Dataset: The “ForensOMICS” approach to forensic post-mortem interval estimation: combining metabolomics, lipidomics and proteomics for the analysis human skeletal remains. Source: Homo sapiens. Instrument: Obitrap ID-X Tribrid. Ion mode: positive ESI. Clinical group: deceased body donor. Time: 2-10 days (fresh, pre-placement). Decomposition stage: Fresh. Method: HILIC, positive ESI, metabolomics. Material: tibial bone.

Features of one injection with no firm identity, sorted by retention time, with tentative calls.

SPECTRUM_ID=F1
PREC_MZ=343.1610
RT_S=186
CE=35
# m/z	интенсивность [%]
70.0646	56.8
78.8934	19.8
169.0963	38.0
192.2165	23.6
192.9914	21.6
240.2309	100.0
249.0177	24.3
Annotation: Ion formula probably C14H23N4O6+. A better scan would help confirm this. Much of the strong signal is not assigned to this ion.

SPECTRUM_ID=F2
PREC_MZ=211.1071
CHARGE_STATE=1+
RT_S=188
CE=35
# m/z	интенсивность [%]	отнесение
68.0491	9.6	C4H6N+ (loss of C6H9NO3)
70.0647	59.7	C4H8N+ (loss of C6H7NO3)
86.0595	30.1	C4H8NO+ (loss of C6H7NO2)
98.0594	37.9	C5H8NO+ (loss of C5H7NO2)
114.0543	26.4	C5H8NO2+ (loss of C5H7NO)
118.1127	2.8
120.9954	2.7
165.1015	6.9	C9H13N2O+ (loss of CH2O2)
182.0782	3.2
211.1068	100.0	C10H15N2O3+ precursor
Annotation: [M+H]+ of C10H14N2O3; a weak lead is Cyclic-Pro-hyp, O=C1C2CC(O)CN2C(=O)C2CCCN12 or something close to it. Likely class: Carboxylic acids and derivatives. Estimated probability 0.59.
Ranked candidates for C10H14N2O3 [M+H]+: Cyclic-Pro-hyp, O=C1C2CC(O)CN2C(=O)C2CCCN12, p=59%; none of these, p=41%

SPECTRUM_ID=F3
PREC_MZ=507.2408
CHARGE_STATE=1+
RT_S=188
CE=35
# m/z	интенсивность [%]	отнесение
89.0592	4.4	C4H9O2+
152.0310	5.3	C5H7NNaO3+
265.1147	100.0	C11H18N2NaO4+
306.1405	5.8	C13H21N3NaO4+
Annotation: Ion formula probably C22H36N4NaO8+. Estimated probability 0.73.

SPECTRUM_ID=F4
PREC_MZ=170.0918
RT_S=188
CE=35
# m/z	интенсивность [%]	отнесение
68.0492	23.4	C4H6N+ (loss of C3H6N2O2)
82.0646	28.3	C5H8N+ (loss of C2H4N2O2)
86.0596	44.3	C4H8NO+ (loss of C3H4N2O)
93.0568	47.1	C6H7N+•
99.0549	28.1	C4H7N2O+ (loss of C3H5NO)
100.0751	95.3	C5H10NO+ (loss of C2H2N2O)
116.0240	23.9
125.0704	100.0	C6H9N2O+ (loss of CH3NO)
128.0699	32.8	C6H10NO2+ (loss of CH2N2)
170.0950	32.6
Annotation: C7H12N3O2+; most likely C7H11N3O2 as [M+H]+. No structure assigned. Estimated probability 0.72. The spectrum may be mixed.

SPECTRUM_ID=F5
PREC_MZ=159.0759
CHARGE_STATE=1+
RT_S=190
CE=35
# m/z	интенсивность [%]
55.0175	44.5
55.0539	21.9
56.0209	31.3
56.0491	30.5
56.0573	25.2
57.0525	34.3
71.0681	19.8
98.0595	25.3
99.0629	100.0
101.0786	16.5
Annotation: Ion formula probably C6H11N2O3+. Much of the strong signal is not assigned to this ion.

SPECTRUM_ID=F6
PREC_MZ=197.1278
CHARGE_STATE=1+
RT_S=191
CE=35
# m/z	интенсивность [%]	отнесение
84.0439	100.0	C4H6NO+ (loss of C6H11NO)
86.0960	34.1	C5H12N+ (loss of C5H5NO2)
95.0322	30.0
143.1866	32.6
154.1307	34.5
197.1272	36.6	C10H17N2O2+ precursor
Annotation: Likely Fasoracetam, O=C1CCC(C(=O)N2CCCCC2)N1 or a close isomer (C10H16N2O2, [M+H]+). Likely class: Carboxylic acids and derivatives. Estimated probability 0.83. The spectrum may be mixed.
Ranked candidates for C10H16N2O2 [M+H]+: Fasoracetam, O=C1CCC(C(=O)N2CCCCC2)N1, p=45%; none of these, p=55%

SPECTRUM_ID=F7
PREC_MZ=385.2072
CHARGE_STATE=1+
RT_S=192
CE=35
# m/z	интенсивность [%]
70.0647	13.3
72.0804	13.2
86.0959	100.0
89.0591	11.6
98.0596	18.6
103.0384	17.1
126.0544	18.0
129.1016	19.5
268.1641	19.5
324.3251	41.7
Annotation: Unassigned.

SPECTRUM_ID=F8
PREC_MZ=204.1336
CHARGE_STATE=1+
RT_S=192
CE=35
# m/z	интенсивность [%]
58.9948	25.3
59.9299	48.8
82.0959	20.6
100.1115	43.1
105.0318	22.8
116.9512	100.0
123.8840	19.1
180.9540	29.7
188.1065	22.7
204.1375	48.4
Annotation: Ion formula probably C8H18N3O3+. Another ion of the same compound would help confirm this. Much of the strong signal is not assigned to this ion.

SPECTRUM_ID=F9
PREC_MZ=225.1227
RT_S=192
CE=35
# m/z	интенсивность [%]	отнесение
55.0538	13.3	C4H7+ (loss of C7H10N2O3)
70.0649	17.9	C4H8N+ (loss of C7H9NO3)
83.0599	100.0	C4H7N2+ (loss of C7H10O3)
84.0439	34.3	C4H6NO+ (loss of C7H11NO2)
86.0959	35.3	C5H12N+ (loss of C6H5NO3)
110.0962	15.4	C7H12N+ (loss of C4H5NO3)
167.1194	12.5
Annotation: Ion formula probably C11H17N2O3+. Estimated probability 0.70. The spectrum may be mixed.

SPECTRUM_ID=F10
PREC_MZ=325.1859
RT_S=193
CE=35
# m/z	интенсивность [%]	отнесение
70.0647	100.0	C4H8N+
71.0424	56.2
86.0958	67.2	C5H12N+
97.1366	51.8
129.1017	62.7	C6H13N2O+ (loss of C9H12N2O3)
168.1250	61.5
258.1176	55.5
Annotation: C15H25N4O4+; most likely C15H24N4O4 as [M+H]+. No structure assigned. A better scan would help confirm this. Estimated probability 0.87.
Ranked candidates for C15H24N4O4 [M+H]+: CC(NC(=O)C1CCCN1C=O)C(=O)NCC(=O)N1CCCC1 (in silico), p=14%; none of these, p=86%

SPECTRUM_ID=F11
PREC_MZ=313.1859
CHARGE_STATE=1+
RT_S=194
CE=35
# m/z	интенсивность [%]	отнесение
70.0647	31.1	C4H8N+
89.0592	17.6
98.0595	100.0	C5H8NO+
103.0384	30.8	C4H7O3+
116.0702	7.9	C5H10NO2+ (loss of C9H15N3O2)
126.0543	38.4	C6H8NO2+ (loss of C8H17N3O2)
131.0694	6.5	C6H11O3+ (loss of C8H14N4O)
133.0852	10.7
211.1433	44.9	C11H19N2O2+ (loss of C3H6N2O2)
297.1522	8.9
Annotation: C14H25N4O4+; most likely C14H24N4O4 as [M+H]+. No structure assigned. Likely class: Carboxylic acids and derivatives. Estimated probability 0.73.
Ranked candidates for C14H24N4O4 [M+H]+: CC(C)CC(NC(=O)C1CCCN1C=O)C(=O)NCC(N)=O, p=12%; CCC(C)C(NC(=O)C1CCCN1C=O)C(=O)NCC(N)=O (in silico), p=4%; none of these, p=84%

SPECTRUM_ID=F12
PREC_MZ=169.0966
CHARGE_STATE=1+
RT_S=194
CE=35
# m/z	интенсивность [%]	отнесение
68.0492	58.8	C4H6N+ (loss of C4H7NO2)
70.0648	69.3	C4H8N+ (loss of C4H5NO2)
71.0681	68.9
92.0492	41.6	C6H6N+ (loss of C2H7NO2)
93.0568	100.0	C6H7N+•
98.0596	72.6	C5H8NO+ (loss of C3H5NO)
99.0629	87.1
100.0752	75.4	C5H10NO+ (loss of C3H3NO)
125.0706	56.7	C6H9N2O+ (loss of C2H4O)
127.0859	41.2	C6H11N2O+ (loss of C2H2O)
Annotation: Ion formula probably C8H13N2O2+. Estimated probability 0.82.
Ranked candidates for C8H12N2O2 [M+H]+: Cyclo(-Ala-Pro), CC1N=C(O)C2CCCN2C1=O, p=11%; CCN1C(=O)CN2C(=O)CCC12, p=7%; none of these, p=82%

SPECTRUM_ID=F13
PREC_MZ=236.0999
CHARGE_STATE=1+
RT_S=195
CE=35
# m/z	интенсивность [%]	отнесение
85.1109	1.3
91.0537	11.7	C7H7+ (loss of C2H8N3NaO3)
93.9311	1.2
144.1013	1.9	C7H14NO2+ (loss of C2HN2NaO)
184.1215	1.5
191.0784	1.8	C8H12N2NaO2+ (loss of CH3NO)
216.0204	1.5
236.0996	100.0	C9H15N3NaO3+ precursor
Annotation: Ion formula probably C9H15N3NaO3+. A better scan would help confirm this. Estimated probability 0.80.

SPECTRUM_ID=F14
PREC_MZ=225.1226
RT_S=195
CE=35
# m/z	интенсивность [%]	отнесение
83.0600	100.0	C4H7N2+ (loss of C7H10O3)
84.0438	40.6	C4H6NO+ (loss of C7H11NO2)
86.0961	59.0	C5H12N+ (loss of C6H5NO3)
132.8687	38.0
133.0967	32.0	C5H13N2O2+ (loss of C6H4O)
Annotation: C11H17N2O3+; most likely C11H16N2O3 as [M+H]+. No structure assigned. Estimated probability 0.72.
Ranked candidates for C11H18N2O4 [M+H-H2O]+: Pyroglutamylleucine, CC(C)CC(NC(=O)C1CCC(=O)N1)C(=O)O, p=14%; none of these, p=86%

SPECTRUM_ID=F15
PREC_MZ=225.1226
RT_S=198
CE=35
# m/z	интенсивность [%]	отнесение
55.9478	15.3
65.9753	16.8
70.0647	32.1	C4H8N+ (loss of C7H9NO3)
83.0598	37.4	C4H7N2+ (loss of C7H10O3)
98.0595	100.0	C5H8NO+ (loss of C6H9NO2)
100.1115	20.6	C6H14N+ (loss of C5H3NO3)
116.9195	15.7
179.1530	26.6
207.1485	56.2
Annotation: Ion formula probably C11H17N2O3+. A better scan would help confirm this. Estimated probability 0.72. The spectrum may be mixed.

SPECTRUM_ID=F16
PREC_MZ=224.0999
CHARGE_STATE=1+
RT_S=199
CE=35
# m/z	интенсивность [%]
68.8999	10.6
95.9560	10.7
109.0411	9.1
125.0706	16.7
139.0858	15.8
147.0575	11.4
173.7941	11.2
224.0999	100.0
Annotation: The ion is C8H15N3NaO3+. Another ion of the same compound would help confirm this.

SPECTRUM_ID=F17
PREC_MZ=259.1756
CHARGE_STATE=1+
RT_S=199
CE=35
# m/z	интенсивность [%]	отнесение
70.0647	11.6	C4H8N+ (loss of C7H15N3O3)
98.0595	100.0	C5H8NO+ (loss of C6H15N3O2)
126.0544	55.8	C6H8NO2+ (loss of C5H15N3O)
129.1020	4.1	C6H13N2O+ (loss of C5H10N2O2)
169.0964	46.5	C8H13N2O2+ (loss of C3H10N2O)
197.0913	38.2
214.1177	4.3	C9H16N3O3+ (loss of C2H7N)
Annotation: Ion formula probably C11H23N4O3+. Likely class: Carboxylic acids and derivatives. Estimated probability 0.77.

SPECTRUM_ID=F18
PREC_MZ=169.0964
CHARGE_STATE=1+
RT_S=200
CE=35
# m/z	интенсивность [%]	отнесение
57.0557	5.2
70.0647	79.1	C4H8N+ (loss of C4H5NO2)
84.0441	5.4	C4H6NO+ (loss of C4H7NO)
98.0594	100.0	C5H8NO+ (loss of C3H5NO)
139.0857	12.7	C7H11N2O+ (loss of CH2O)
151.1257	5.5
169.0958	6.3	C8H13N2O2+ precursor
Annotation: C8H13N2O2+; most likely C8H12N2O2 as [M+H]+. No structure assigned. Estimated probability 0.84.

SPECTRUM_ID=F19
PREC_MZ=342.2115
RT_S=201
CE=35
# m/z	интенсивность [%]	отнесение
70.0648	100.0
82.1182	43.1
87.0435	49.9	C4H7O2+
90.9603	46.2
112.0750	62.1
196.9900	45.9
261.1254	49.6
Annotation: Ion formula probably C14H32NO8+. A better scan would help confirm this. Estimated probability 0.75.

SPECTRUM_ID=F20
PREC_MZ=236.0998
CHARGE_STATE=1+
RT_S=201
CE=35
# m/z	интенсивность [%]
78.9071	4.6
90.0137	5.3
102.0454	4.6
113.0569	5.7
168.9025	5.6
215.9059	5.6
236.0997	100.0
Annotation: The ion is C9H15N3NaO3+. Another ion of the same compound would help confirm this.

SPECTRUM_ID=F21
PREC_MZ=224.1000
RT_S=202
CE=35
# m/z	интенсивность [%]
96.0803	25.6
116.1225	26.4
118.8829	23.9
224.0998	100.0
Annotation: The ion is C8H15N3NaO3+. Another ion of the same compound would help confirm this.

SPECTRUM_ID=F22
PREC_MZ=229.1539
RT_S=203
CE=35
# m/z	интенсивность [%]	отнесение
60.9202	11.8
70.0647	100.0	C4H8N+ (loss of C7H13NO3)
112.0755	11.5	C6H10NO+ (loss of C5H11NO2)
115.0863	18.7	C5H11N2O+ (loss of C6H10O2)
145.0964	12.7	C6H13N2O2+ (loss of C5H8O)
183.1295	14.5
218.1571	12.0
Annotation: Ion formula probably C11H21N2O3+. Estimated probability 0.68. The spectrum may be mixed.

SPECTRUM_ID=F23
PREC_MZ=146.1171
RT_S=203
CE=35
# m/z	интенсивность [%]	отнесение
60.0804	4.6	C3H10N+ protonated trimethylamine
87.0436	100.0	C4H7O2+ (loss of C3H9N)
146.1169	7.5	C7H16NO2+ precursor
Annotation: Likely Acetylcholine, CC(=O)OCC[N+](C)(C)C (C7H16NO2, [M]+). Likely class: Organonitrogen compounds. Estimated probability 0.81.
Ranked candidates for C7H16NO2 [M]+: Acetylcholine, CC(=O)OCC[N+](C)(C)C, p=81%; none of these, p=19%

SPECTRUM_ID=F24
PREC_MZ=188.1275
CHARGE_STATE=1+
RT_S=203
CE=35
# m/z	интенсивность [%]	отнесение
55.0539	10.8	C4H7+ (loss of C5H11NO3)
86.0595	20.8	C4H8NO+ (loss of C5H10O2)
127.0986	6.4
142.1220	100.0	C8H16NO+ (loss of CH2O2)
188.1273	30.0	C9H18NO3+ precursor
Annotation: Likely 4-methyl-2-(2-oxopropylamino)pentanoic acid, CC(=O)CNC(CC(C)C)C(=O)O or a close isomer (C9H17NO3, [M+H]+). Likely class: Carboxylic acids and derivatives. Estimated probability 0.73.
Ranked candidates for C9H17NO3 [M+H]+: 4-methyl-2-(2-oxopropylamino)pentanoic acid, CC(=O)CNC(CC(C)C)C(=O)O, p=73%; CC(C)CC(NC(C)C=O)C(=O)O, p=6%; none of these, p=21%

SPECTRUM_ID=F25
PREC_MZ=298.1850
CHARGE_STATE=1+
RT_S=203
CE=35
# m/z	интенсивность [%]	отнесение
59.0601	59.1
72.0804	47.7
74.0023	33.3
86.0595	100.0
87.0436	73.5	C4H7O2+
89.0592	65.6	C4H9O2+
103.0384	71.1	C4H7O3+ (loss of C8H21NO4)
142.0859	45.2
170.0798	35.0
253.1267	53.8	C10H21O7+ (loss of C2H7N)
Annotation: The ion is C12H28NO7+. A better scan would help confirm this. Estimated probability 0.98.

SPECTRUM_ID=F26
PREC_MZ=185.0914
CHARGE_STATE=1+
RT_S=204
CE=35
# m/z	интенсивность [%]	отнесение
70.0647	29.5	C4H8N+ (loss of C4H5NO3)
81.0694	26.2	C6H9+ (loss of C2H4N2O3)
82.0647	45.3	C5H8N+ (loss of C3H5NO3)
86.0596	44.0	C4H8NO+ (loss of C4H5NO2)
96.0803	32.0	C6H10N+ (loss of C2H3NO3)
98.0595	34.2	C5H8NO+ (loss of C3H5NO2)
114.0543	24.5	C5H8NO2+ (loss of C3H5NO)
116.9713	51.6
117.9791	41.1
185.0913	100.0	C8H13N2O3+ precursor
Annotation: Ion formula probably C8H13N2O3+. Estimated probability 0.70.
Ranked candidates for C8H12N2O3 [M+H]+: 1-(2-cyanoethyl)-1-oxidopyrrolidin-1-ium-2-carboxylic acid, N#CCC[N+]1([O-])CCCC1C(=O)O, p=8%; CN1CC(=O)N2CC(O)CC2C1=O, p=6%; none of these, p=86%

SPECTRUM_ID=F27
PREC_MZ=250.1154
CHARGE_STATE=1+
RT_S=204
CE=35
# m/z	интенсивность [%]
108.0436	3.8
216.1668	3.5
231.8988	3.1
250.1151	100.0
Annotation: The ion is C10H17N3NaO3+. Another ion of the same compound would help confirm this.

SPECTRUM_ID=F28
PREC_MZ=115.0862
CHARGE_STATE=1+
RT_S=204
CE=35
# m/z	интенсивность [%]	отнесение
70.0647	100.0	C4H8N+ (loss of CH3NO)
115.0859	6.1	C5H11N2O+ precursor
Annotation: C5H11N2O+; most likely C5H10N2O as [M+H]+. No structure assigned. Likely class: Carboxylic acids and derivatives. A better scan would help confirm this. Estimated probability 0.73.
Ranked candidates for C5H10N2O [M+H]+: prolinamide, NC(=O)C1CCCN1, p=24%; none of these, p=76%

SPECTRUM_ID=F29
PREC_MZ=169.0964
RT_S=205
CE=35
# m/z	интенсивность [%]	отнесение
78.9195	16.2
98.0596	24.4	C5H8NO+ (loss of C3H5NO)
111.0912	17.8	C6H11N2+ (loss of C2H2O2)
118.0805	14.5
128.9673	13.2
139.0860	100.0	C7H11N2O+ (loss of CH2O)
Annotation: C8H13N2O2+; most likely C8H12N2O2 as [M+H]+. No structure assigned. Estimated probability 0.83.

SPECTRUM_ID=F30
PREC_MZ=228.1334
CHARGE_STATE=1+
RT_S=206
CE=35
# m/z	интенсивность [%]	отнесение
70.0647	100.0	C4H8N+ (loss of C6H10N2O3)
115.0860	59.4	C5H11N2O+ (loss of C5H7NO2)
Annotation: [M+H]+ of C10H17N3O3; a weak lead is 1-[2-(propanoylamino)acetyl]pyrrolidine-2-carboxamide, CCC(=O)NCC(=O)N1CCCC1C(N)=O or something close to it. Likely class: Carboxylic acids and derivatives. Estimated probability 0.51.
Ranked candidates for C10H17N3O3 [M+H]+: 1-[2-(propanoylamino)acetyl]pyrrolidine-2-carboxamide, CCC(=O)NCC(=O)N1CCCC1C(N)=O, p=51%; none of these, p=49%

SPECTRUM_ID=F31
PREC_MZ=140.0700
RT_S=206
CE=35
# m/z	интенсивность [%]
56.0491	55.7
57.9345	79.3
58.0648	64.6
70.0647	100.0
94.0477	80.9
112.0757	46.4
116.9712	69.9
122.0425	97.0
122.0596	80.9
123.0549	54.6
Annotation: The ion is C7H10NO2+. May be an in-source fragment. Much of the strong signal is not assigned to this ion. The spectrum may be mixed.

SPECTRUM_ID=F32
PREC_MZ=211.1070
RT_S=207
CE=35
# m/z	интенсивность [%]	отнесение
70.0647	100.0	C4H8N+ (loss of C6H7NO3)
72.0803	17.5	C4H10N+ (loss of C6H5NO3)
84.0439	19.2	C4H6NO+ (loss of C6H9NO2)
106.0123	6.5
111.1412	5.7
114.8931	6.1
159.8988	6.6
211.1065	13.0	C10H15N2O3+ precursor
Annotation: Ion formula probably C10H15N2O3+. Estimated probability 0.85.
Ranked candidates for C10H14N2O3 [M+H]+: Cyclic-Pro-hyp, O=C1C2CC(O)CN2C(=O)C2CCCN12, p=11%; none of these, p=89%

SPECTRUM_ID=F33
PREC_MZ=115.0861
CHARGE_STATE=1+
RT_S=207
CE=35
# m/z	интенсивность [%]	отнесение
70.0647	100.0	C4H8N+ (loss of CH3NO)
Annotation: C5H11N2O+; most likely C5H10N2O as [M+H]+. No structure assigned. A better scan would help confirm this. Estimated probability 0.71.
Ranked candidates for C5H10N2O [M+H]+: prolinamide, NC(=O)C1CCCN1, p=10%; 3-aminopiperidin-2-one, NC1CCCNC1=O, p=4%; none of these, p=86%

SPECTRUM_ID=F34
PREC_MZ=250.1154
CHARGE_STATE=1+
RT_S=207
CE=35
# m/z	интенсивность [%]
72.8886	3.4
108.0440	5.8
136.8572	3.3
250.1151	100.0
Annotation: The ion is C10H17N3NaO3+. Another ion of the same compound would help confirm this.
